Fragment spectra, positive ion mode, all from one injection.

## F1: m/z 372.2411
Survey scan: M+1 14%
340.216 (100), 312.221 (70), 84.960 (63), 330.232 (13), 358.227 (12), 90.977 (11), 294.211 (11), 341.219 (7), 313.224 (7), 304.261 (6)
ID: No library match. Formula: undetermined. Precursor loses CH4O to 340.216, C2H2O to 330.232, C2H4O2 to 312.221. Elutes at 9.8 min. Energy setting: 40.

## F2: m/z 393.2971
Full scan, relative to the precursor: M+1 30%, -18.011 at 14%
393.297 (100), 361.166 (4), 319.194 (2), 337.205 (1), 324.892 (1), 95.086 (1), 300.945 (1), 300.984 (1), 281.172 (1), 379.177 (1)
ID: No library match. Formula: undetermined. Small ions: 95.086 C7H11+. Elutes at 9.8 min. Energy setting: 40.

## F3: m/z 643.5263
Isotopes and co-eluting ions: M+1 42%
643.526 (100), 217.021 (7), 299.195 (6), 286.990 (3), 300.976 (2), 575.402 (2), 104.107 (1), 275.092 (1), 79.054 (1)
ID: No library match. Formula: undetermined. Small ions: 104.107 C5H14NO+, 79.054 C6H7+. Commonly read as 104.107 (choline), though other structures fit. Elutes at 9.8 min. Energy setting: 40.

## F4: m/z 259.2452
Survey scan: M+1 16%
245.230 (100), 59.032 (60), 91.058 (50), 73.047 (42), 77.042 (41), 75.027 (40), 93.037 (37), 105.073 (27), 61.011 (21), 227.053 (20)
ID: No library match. Formula: undetermined. Elutes at 9.8 min. Energy setting: 40.

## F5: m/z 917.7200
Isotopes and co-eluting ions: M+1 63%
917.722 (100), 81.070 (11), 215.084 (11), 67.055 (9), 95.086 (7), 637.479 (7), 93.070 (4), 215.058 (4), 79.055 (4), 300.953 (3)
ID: Ion formula probably C57H98NaO7+. Elutes at 9.8 min. Energy setting: 40.
Annotated peaks: 917.722 C57H98NaO7+ (precursor) | 637.479 C39H66NaO5+ | 95.086 C7H11+ | 93.070 C7H9+ | 81.070 C6H9+ | 79.055 C6H7+ | 67.055 C5H7+

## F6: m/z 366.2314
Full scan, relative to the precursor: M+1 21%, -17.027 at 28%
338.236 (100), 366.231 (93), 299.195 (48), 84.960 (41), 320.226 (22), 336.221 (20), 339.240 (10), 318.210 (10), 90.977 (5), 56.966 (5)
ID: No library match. Formula: undetermined. Precursor loses CH2O to 336.221, CH2O2 to 320.226. Elutes at 9.8 min. Energy setting: 40.

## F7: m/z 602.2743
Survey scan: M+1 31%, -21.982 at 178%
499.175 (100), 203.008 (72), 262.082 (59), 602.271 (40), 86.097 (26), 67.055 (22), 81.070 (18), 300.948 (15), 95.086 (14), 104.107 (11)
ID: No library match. Formula: undetermined. Small ions: 104.107 C5H14NO+, 95.086 C7H11+, 86.097 C5H12N+, 81.070 C6H9+, 67.055 C5H7+. Commonly read as 86.097 (leucine or isoleucine immonium), though other structures fit. Elutes at 9.8 min. Energy setting: 40.

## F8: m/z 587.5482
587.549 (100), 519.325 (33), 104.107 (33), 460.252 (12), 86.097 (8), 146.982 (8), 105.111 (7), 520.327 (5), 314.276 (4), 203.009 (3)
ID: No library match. Formula: undetermined. Small ions: 104.107 C5H14NO+, 86.097 C5H12N+. Commonly read as 104.107 (choline), 86.097 (leucine or isoleucine immonium), though other structures fit. The spectrum may be mixed. Elutes at 9.8 min. Energy setting: 40.

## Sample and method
Source: Triticum aestivum
Instrument: Thermo Q Exactive HF-X Orbitrap
Extract: 80% methanol
Material: grain
Strain: Zhoumai 22
Method: positive polarity, C18
Sample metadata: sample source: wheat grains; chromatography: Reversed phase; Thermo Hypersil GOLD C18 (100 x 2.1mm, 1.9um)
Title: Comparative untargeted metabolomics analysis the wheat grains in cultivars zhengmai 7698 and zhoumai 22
